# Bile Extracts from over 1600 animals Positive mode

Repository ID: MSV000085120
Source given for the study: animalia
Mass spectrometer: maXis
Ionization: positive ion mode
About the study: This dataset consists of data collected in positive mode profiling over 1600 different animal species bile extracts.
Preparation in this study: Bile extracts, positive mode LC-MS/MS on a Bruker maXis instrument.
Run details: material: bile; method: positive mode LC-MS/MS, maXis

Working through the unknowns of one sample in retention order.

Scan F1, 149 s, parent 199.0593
97.0114	6	CH5O5+
97.0271	12	C5H5O2+
98.0516	8
98.9757	7
106.9913	5
120.0203	6
121.0279	8	C7H5O2+ (loss of C2H6O3)
124.9837	5
125.0201	45
126.0272	6
138.0372	6
140.0139	19
140.0458	100
141.0558	9
141.1420	8
146.9633	6
150.9797	6
151.0397	17	C8H7O3+ (loss of CH4O2)
154.0529	5
154.0756	8
166.0203	5
169.0409	8
169.1345	7
174.9719	7
180.1003	5
181.0419	16
181.1146	10
184.0448	9
-> Tentatively Syringic acid, COc1cc(C(=O)O)cc(OC)c1O or a related isomer (C9H10O5, [M+H]+).
Ranked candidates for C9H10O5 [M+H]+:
- Syringic acid, COc1cc(C(=O)O)cc(OC)c1O, p=0.38
- 3-Hydroxy-4,5-dimethoxybenzoic acid, COc1cc(C(=O)O)cc(O)c1OC, p=0.16
- none of these, p=0.46

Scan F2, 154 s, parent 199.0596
95.0496	13	C6H7O+
121.0292	3
125.0231	18	C6H5O3+ (loss of C3H6O2)
140.0462	100
141.0479	9
141.1398	4
154.0630	3
155.9762	5
174.9836	3
181.0488	9	C9H9O4+ (loss of H2O)
181.1106	5
197.1281	11
-> [M+H]+ of C9H10O5, probably Syringic acid, COc1cc(C(=O)O)cc(OC)c1O.
Ranked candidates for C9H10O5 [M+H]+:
- Syringic acid, COc1cc(C(=O)O)cc(OC)c1O, p=0.71
- none of these, p=0.29

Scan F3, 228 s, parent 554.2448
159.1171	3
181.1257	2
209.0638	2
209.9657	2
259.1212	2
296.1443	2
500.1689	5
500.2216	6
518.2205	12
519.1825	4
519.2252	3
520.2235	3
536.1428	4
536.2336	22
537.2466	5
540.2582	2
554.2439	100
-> Ranked ion formulas (unconfirmed): C27H35F3N3O6+, score 0.11. Neutral losses: H2O to 536.2336, 2 H2O to 518.2205. Low-mass fragments fit 159.1171 C12H15+.

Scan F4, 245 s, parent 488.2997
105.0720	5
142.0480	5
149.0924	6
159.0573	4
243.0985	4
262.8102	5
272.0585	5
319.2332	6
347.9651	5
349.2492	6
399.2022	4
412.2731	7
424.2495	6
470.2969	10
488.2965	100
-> Tentative composition C26H43NNaO6+. This scan alone may not settle the call.

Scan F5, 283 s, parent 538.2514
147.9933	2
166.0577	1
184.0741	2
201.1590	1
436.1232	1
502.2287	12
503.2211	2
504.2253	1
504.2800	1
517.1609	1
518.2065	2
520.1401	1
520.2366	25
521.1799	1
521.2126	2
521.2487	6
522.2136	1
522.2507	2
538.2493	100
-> Neutral losses: H2O to 520.2366, 2 H2O to 502.2287.

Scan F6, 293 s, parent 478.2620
119.0803	23
121.1000	21	C9H13+
126.0226	70	C2H8NO3S+
135.1167	19	C10H15+
143.0817	19
145.0997	20	C11H13+
147.0810	22	C10H11O+
147.1179	19
149.0995	19	C7H17OS+
149.1323	21	C11H17+
151.1125	14	C10H15O+
157.1024	19
159.1158	37	C12H15+
161.0945	35	C11H13O+
163.1082	20
173.0944	28	C12H13O+
175.1090	46
175.1409	26
177.1263	26	C12H17O+
189.1274	25	C13H17O+
199.1486	51	C15H19+
200.1555	15
201.1289	18	C11H21OS+
201.1620	18	C15H21+
208.0599	37	C10H10NO4+
213.1290	18	C12H21OS+
217.1580	48	C15H21O+
227.1443	23	C13H23OS+
229.1564	27	C16H21O+
243.1721	15	C17H23O+
277.1953	20
335.2367	65
337.2540	21
353.2471	100
354.2496	30
460.2524	21	C26H38NO4S+ (loss of H2O)
-> Ion C26H40NO5S+, likely [M+H]+ of C26H39NO5S; structure open.
Ranked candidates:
- CC(CCC(=O)NCCS(=O)(=O)O)C1CCC2C3C=CC4=CC(=O)CCC4(C)C3CCC12C as [M+H]+ (in silico), p=0.19
- CC(CCC(=O)NCCS(=O)(=O)O)C1CCC2C3C(O)CC4=CC(=O)CCC4(C)C3CCC12C as [M+H-H2O]+, p=0.06
- none of these, p=0.75

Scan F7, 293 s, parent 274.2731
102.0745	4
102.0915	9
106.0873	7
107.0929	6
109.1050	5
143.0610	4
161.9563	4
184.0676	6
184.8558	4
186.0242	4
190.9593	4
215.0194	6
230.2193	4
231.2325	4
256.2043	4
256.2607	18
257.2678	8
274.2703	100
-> Ion C16H36NO2+, likely [M+H]+ of C16H35NO2; structure open.

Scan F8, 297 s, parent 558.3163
98.0732	4
104.1067	37	C5H14NO+
109.0992	8
128.0681	3
145.1024	11
146.9814	26	C2H5NaO4P+
159.1128	4
160.1160	3
161.1242	5
164.9906	7	C2H7NaO5P+
184.0715	23
201.1639	6	C15H21+
211.1415	4
227.1781	7
241.1937	7
243.2185	5
245.1605	4
253.1494	3
253.1926	3
302.1408	4
304.1627	3
309.0507	3
319.2257	4
335.2490	7
373.1962	5	C15H34O8P+
373.2503	3
375.2491	17
376.2609	7
379.3050	9
499.2400	100	C23H41NaO8P+ (loss of C3H9N)
500.1756	4
500.2476	17
501.2491	7
504.3106	22	C25H47NO7P+ (loss of CH3NaO)
505.3201	7
558.3199	6	precursor
-> Tentatively the lipid PC 18:1 (C26H50NO8P, [M+Na]+).

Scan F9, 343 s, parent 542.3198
95.0810	3
119.0858	3
124.9993	6
146.9784	20
184.0729	100
185.0731	6
186.9928	3
280.0489	3
337.2662	15
441.3333	4
483.2445	8	C23H41NaO7P+ (loss of C3H9N)
-> Tentative composition C26H50NNaO7P+.

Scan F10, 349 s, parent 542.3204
104.0806	6
104.1066	29	C5H14NO+
124.9966	4
140.0629	4
146.9810	17	C2H5NaO4P+
184.0728	100
185.0743	6
207.0470	4
264.0687	4
337.2735	12	C21H37O3+
338.2731	5
483.1774	6
483.2467	47	C23H41NaO7P+ (loss of C3H9N)
484.2482	12
485.2514	4
526.3305	3
542.3165	4	precursor
-> Tentative composition C26H50NNaO7P+.

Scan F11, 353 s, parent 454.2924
95.0816	3
98.9777	5
155.0095	6	C3H8O5P+
184.0712	8	C5H15NO4P+
216.0611	4	C5H15NO6P+
239.2394	9
282.2741	14
313.2008	4
313.2725	100	C19H37O3+
314.2758	24
-> Ion formula C21H45NO7P+; adduct and structure open. This scan alone may not settle the call.

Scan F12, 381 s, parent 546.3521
146.9808	100	C2H5NaO4P+
147.9895	5
164.9918	8	C2H7NaO5P+
184.0703	6
285.2372	4
285.2780	4	C18H37O2+
341.3034	76	C21H41O3+
342.3100	24
343.3083	3
363.2896	6	C23H39O3+
487.2760	33	C23H45NaO7P+ (loss of C3H9N)
488.2821	17
-> Probably LPC 18:0, C26H54NO7P, as [M+Na]+.

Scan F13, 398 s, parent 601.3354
95.0870	4
98.9848	4	H4O4P+
155.0107	23
173.0195	3
261.0347	6
341.3030	100	C21H41O3+
342.3081	28
343.3096	3
-> Probably LPI 18:0, C27H53O12P, as [M+H]+.

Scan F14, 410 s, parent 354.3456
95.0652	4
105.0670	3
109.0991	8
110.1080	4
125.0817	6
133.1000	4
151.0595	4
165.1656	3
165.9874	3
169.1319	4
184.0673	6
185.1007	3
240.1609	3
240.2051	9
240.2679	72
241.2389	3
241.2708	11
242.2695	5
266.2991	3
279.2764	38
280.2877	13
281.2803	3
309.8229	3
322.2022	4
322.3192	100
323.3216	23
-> Ranked ion formulas (unconfirmed): C21H44N3O+, score 0.13. Neutral losses: CH4O to 322.3192.

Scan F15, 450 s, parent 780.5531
146.9541	4
146.9806	25	C2H5NaO4P+
184.0725	100
185.0813	4	C9H13O4+
575.5081	4
577.5113	3
597.4787	10
599.4982	4
721.4827	4
723.4903	5	C39H73NaO8P+ (loss of C3H7N)
780.5573	7	precursor
-> Tentative composition C42H80NNaO8P+.

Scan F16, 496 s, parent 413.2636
97.0938	3
107.0863	3	C8H11+
108.9673	3
135.1139	3
137.0965	3	C9H13O+
165.0101	3
173.1335	4
175.1169	4
176.0843	3
184.0648	3
189.0136	34	C8H6NaO4+
190.0187	12
197.1238	4
199.1485	3	C15H19+
245.0482	3
279.0710	3
301.1402	51	C16H22NaO4+
301.2718	3
302.1272	6
303.1254	3
319.1523	3
327.1693	3
349.1647	4
350.1450	3
379.3220	3
396.4133	4
413.2651	100	precursor
-> Tentatively Dioctyl Phthalate, CCCCCCCCOC(=O)c1ccccc1C(=O)OCCCCCCCC or a related isomer (C24H38O4, [M+Na]+).
Ranked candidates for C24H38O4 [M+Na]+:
- Dioctyl Phthalate, CCCCCCCCOC(=O)c1ccccc1C(=O)OCCCCCCCC, p=0.58
- Diisooctyl phthalate, CC(C)CCCCCOC(=O)c1ccccc1C(=O)OCCCCCC(C)C, p=0.06
- none of these, p=0.36
